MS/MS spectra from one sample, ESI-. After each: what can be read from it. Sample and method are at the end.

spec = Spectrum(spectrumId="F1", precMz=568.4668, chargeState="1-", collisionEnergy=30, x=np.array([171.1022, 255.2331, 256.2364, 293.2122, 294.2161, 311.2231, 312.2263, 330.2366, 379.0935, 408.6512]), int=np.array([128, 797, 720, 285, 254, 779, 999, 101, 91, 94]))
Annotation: Composition C34H63O6-; not identified further. The selected precursor is its M+1 isotope peak. Retention time: 8.5 min.

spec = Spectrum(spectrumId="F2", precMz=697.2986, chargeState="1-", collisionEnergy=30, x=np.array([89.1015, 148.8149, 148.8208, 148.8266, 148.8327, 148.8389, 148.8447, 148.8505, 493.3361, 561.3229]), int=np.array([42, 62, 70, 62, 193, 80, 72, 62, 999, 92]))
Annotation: Candidate ion formulas, none certain: C36H45N2O12- (27% of fragment height). Retention time: 8.5 min.

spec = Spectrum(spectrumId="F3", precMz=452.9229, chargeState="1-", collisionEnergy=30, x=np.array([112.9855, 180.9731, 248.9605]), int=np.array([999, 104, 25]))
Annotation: Reads as salt cluster ion (C7H7O14Na6-). Retention time: 8.4 min.

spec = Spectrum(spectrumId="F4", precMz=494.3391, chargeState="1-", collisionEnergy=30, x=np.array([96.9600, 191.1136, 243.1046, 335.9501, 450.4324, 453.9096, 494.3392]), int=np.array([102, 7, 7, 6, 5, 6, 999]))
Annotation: Likely beta-Sitosteryl sulfate, CCC(CCC(C)C1CCC2C3CC=C4CC(OS(=O)(=O)O)CCC4(C)C3CCC12C)C(C)C or a close isomer (C29H50O4S, [M-H]-). Class: Steroids and steroid derivatives. The selected precursor is its M+1 isotope peak. Retention time: 8.4 min.

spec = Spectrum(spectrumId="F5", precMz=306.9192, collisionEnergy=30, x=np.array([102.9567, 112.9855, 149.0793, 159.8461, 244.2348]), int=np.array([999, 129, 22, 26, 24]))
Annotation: Reads as inorganic or metal-containing ion. Retention time: 8.5 min.

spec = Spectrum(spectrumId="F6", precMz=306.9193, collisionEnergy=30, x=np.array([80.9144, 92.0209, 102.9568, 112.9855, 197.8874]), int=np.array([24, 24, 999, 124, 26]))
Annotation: Reads as salt cluster ion (C4H4O8ClNa4-). Retention time: 8.6 min.

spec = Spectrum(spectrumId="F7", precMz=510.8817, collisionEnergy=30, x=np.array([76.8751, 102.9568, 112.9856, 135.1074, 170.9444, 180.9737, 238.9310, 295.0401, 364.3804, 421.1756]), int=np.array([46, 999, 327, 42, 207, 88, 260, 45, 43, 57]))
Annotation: Reads as inorganic or metal-containing ion. Retention time: 8.6 min.

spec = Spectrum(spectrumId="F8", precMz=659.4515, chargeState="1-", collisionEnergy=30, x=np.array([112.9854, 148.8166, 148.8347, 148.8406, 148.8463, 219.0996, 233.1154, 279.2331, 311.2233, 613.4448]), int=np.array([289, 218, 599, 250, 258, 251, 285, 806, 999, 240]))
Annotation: Best ion formula, uncertain: C37H64NaO8-. This ion alone may not settle the call. Retention time: 8.6 min.
Peaks: 112.9854 C2H2NaO4- | 219.0996 C11H16NaO3- | 233.1154 C12H18NaO3- | 279.2331 C18H31O2- | 311.2233 C18H31O4- | 613.4448 C36H62NaO6- (CH2O2 lost)

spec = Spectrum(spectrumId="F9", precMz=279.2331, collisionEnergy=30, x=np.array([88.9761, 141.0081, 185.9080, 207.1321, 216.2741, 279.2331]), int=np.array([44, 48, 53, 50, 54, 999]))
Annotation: Best ion formula, uncertain: C18H31O2-. Retention time: 8.4 min.

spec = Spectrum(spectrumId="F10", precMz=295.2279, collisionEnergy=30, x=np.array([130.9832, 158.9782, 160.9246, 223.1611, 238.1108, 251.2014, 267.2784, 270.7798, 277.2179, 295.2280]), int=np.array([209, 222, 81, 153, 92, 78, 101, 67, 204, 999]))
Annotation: Composition C18H31O3-; not identified further. Retention time: 8.5 min.

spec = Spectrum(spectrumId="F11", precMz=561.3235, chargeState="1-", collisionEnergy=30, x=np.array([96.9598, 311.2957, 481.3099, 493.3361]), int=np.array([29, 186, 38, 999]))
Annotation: Best ion formula, uncertain: C30H50NaO6S-. This ion alone may not settle the call. Retention time: 8.5 min.
Peaks: 311.2957 C20H39O2- | 493.3361 C29H49O4S- (CHNaO2 lost)

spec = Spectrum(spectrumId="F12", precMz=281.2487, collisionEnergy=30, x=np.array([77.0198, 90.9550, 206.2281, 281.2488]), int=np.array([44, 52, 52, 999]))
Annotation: Composition C18H33O2-; not identified further. Retention time: 8.4 min.

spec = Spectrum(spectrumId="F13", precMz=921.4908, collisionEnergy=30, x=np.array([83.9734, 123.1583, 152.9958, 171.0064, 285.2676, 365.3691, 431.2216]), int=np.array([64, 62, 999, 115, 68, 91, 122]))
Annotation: Tentatively CCC=CC=CC=CCCCCCCCCCC(=O)OCC(O)COP(=O)(O)OCC(O)COP(=O)(O)OCC(O)COC(=O)CCCCCCCCC=CC=CCCCCC or a related isomer (C45H80O15P2, [M-H]-). Class: Glycerophospholipids. Retention time: 8.5 min.
Structure candidates for C45H80O15P2 [M-H]-, most likely first: CCC=CC=CC=CCCCCCCCCCC(=O)OCC(O)COP(=O)(O)OCC(O)COP(=O)(O)OCC(O)COC(=O)CCCCCCCCC=CC=CCCCCC (0.42) | other (0.58)
Peaks: 152.9958 C3H6O5P- | 171.0064 C3H8O6P-

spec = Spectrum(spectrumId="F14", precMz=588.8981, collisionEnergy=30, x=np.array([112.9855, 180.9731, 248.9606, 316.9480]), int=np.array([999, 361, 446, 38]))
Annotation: Reads as inorganic or metal-containing ion. Retention time: 8.5 min.

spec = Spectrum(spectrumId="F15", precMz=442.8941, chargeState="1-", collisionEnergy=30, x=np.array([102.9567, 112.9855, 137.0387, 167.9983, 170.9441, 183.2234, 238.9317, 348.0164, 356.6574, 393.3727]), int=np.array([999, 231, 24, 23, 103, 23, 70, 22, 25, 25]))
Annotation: Reads as inorganic or metal-containing ion. Retention time: 8.4 min.

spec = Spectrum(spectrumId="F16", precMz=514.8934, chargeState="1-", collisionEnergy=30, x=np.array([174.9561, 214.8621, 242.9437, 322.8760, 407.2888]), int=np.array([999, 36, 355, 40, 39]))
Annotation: Reads as inorganic or metal-containing ion. Retention time: 8.5 min.

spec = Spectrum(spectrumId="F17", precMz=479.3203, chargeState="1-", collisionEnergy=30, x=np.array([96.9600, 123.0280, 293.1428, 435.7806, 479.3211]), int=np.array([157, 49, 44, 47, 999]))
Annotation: Tentatively CC(C)C(C)CCC(C)C1CCC2C3CC=C4CC(OS(=O)(=O)O)CCC4(C)C3CCC12C or a related isomer (C28H48O4S, [M-H]-). Class: Steroids and steroid derivatives. Retention time: 8.5 min.
Structure candidates for C28H48O4S [M-H]-, most likely first: CC(C)C(C)CCC(C)C1CCC2C3CC=C4CC(OS(=O)(=O)O)CCC4(C)C3CCC12C (0.28) | C=C(CCC(C)C1CCC2C3CCC4CC(OS(=O)(=O)O)CCC4(C)C3CCC12C)C(C)C (0.05) | other (0.67)
Peaks: 96.9600 HO4S- | 123.0280 C7H7S- | 479.3211 C28H47O4S- (precursor)

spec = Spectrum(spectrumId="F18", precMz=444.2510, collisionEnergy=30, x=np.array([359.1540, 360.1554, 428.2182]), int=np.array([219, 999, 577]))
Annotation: Candidate ion formulas, none certain: C24H34N3O5- (71% of fragment height). The first would be C24H35N3O5 as [M-H]-. If C24H34N3O5-: fragments: 428.2182 C23H30N3O5-, 360.1554 C18H22N3O5-. Retention time: 8.6 min.

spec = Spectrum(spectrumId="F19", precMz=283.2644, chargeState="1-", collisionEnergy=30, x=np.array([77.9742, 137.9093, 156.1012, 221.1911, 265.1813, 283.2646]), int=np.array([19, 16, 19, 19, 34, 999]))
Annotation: Composition C18H35O2-; not identified further. Retention time: 8.6 min.

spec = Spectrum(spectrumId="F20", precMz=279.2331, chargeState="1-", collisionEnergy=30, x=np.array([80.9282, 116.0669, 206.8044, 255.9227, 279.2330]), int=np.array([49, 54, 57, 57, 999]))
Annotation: Best ion formula, uncertain: C18H31O2-. Possibly formed in the source. Retention time: 8.6 min.

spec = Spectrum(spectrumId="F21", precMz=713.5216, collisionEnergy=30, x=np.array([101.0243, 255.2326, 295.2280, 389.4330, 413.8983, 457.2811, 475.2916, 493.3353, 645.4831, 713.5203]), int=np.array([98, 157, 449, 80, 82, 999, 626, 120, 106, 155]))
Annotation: Ion C40H73O10-, likely [M-H]- of C40H74O10; structure open. Retention time: 8.4 min.
Peaks: 101.0243 C4H5O3- | 255.2326 C16H31O2- | 295.2280 C18H31O3- | 457.2811 C24H41O8- | 475.2916 C24H43O9- | 713.5203 C40H73O10- (precursor)

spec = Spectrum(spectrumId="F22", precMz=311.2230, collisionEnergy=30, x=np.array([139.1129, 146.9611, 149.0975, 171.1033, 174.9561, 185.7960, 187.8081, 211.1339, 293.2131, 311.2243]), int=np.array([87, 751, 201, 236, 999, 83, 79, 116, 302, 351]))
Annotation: Best ion formula, uncertain: C18H31O4-. Retention time: 8.6 min.

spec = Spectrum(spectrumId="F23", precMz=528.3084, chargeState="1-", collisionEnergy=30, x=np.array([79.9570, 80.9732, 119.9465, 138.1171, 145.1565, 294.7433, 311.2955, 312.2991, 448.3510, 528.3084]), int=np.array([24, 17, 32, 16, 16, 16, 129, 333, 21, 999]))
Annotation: Best ion formula, uncertain: C28H47O7S-. The selected precursor is its M+1 isotope peak. Retention time: 8.5 min.

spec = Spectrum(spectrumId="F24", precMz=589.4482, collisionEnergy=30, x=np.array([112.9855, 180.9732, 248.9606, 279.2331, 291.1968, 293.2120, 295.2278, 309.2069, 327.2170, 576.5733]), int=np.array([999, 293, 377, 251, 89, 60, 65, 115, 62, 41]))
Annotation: Best ion formula, uncertain: C34H62NaO6-. This ion alone may not settle the call. The spectrum may be mixed. Retention time: 8.6 min.
Peaks: 112.9855 C2H2NaO4- | 279.2331 C18H31O2- | 291.1968 C18H27O3- | 293.2120 C18H29O3- | 295.2278 C18H31O3- | 309.2069 C18H29O4- | 327.2170 C18H31O5-

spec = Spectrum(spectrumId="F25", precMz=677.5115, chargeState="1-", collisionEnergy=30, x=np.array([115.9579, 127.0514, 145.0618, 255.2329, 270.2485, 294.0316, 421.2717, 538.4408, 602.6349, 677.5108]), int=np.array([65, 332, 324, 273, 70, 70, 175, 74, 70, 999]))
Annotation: Unknown. Retention time: 8.5 min.

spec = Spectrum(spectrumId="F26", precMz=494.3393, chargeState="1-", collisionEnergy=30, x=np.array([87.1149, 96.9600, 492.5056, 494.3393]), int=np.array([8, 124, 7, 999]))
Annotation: Likely beta-Sitosteryl sulfate, CCC(CCC(C)C1CCC2C3CC=C4CC(OS(=O)(=O)O)CCC4(C)C3CCC12C)C(C)C or a close isomer (C29H50O4S, [M-H]-). Class: Steroids and steroid derivatives. The selected precursor is its M+1 isotope peak. Retention time: 8.5 min.

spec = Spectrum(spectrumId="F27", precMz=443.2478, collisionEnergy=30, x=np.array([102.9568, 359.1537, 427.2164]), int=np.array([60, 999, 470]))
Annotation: Candidate ion formulas, none certain: C23H39O6S- (83% of fragment height). Retention time: 8.6 min.

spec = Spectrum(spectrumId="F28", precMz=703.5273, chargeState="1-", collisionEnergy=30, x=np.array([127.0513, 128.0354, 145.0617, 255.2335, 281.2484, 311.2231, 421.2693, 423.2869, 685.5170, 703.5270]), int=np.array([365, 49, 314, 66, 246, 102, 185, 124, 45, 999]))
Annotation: Best ion formula, uncertain: C41H71N2O7-. Retention time: 8.5 min.
Peaks: 127.0513 C5H7N2O2- | 128.0354 C5H6NO3- | 145.0617 C5H9N2O3- | 255.2335 C16H31O2- | 281.2484 C18H33O2- | 311.2231 C18H31O4- | 421.2693 C23H37N2O5- | 423.2869 C23H39N2O5- | 685.5170 C41H69N2O6- (H2O lost) | 703.5270 C41H71N2O7- (precursor)

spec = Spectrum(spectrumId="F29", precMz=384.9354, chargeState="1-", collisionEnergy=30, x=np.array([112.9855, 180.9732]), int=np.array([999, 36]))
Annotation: Reads as salt cluster ion (C6O6F9Na2-). Retention time: 8.4 min.

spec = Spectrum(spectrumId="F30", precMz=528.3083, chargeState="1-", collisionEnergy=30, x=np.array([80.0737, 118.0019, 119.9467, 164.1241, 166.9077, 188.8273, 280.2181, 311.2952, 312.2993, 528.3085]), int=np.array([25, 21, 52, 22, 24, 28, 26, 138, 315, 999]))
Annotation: Best ion formula, uncertain: C28H47O7S-. The selected precursor is its M+1 isotope peak. Retention time: 8.4 min.

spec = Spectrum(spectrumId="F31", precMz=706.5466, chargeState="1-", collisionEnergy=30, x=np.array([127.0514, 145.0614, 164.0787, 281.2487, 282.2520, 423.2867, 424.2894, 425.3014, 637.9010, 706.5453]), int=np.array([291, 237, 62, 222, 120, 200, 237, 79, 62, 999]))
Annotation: No annotation. Retention time: 8.4 min.

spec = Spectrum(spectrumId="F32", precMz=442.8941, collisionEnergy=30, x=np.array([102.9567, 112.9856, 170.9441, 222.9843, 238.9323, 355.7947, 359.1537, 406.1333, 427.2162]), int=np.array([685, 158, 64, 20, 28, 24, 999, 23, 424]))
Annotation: Reads as inorganic or metal-containing ion. The spectrum may be mixed. Retention time: 8.5 min.

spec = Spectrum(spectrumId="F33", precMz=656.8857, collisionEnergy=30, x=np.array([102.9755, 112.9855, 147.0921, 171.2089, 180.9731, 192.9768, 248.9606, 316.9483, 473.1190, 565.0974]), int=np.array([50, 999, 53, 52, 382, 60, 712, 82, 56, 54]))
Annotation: Reads as inorganic or metal-containing ion. Retention time: 8.5 min.

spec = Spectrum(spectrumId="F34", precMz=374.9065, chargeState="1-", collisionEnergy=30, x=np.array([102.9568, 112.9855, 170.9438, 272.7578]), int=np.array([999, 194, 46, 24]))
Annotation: Reads as salt cluster ion (C5H5O10ClNa5-). Retention time: 8.5 min.

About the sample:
Organism or sample type: Helicoverpa armigera
Mass spectrometer: Thermo Fusion Tribrid Orbitrap
Preparation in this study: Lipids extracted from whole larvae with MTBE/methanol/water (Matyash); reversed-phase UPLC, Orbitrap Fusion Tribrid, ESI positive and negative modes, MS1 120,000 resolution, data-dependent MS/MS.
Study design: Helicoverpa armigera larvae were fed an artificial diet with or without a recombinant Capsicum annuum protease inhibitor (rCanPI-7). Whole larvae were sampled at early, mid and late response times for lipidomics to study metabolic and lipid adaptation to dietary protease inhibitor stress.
Sample metadata: medium: artificial diet; material: whole larvae; treatment: artificial diet (control); time: mid response (12-24 h); method: negative mode
Data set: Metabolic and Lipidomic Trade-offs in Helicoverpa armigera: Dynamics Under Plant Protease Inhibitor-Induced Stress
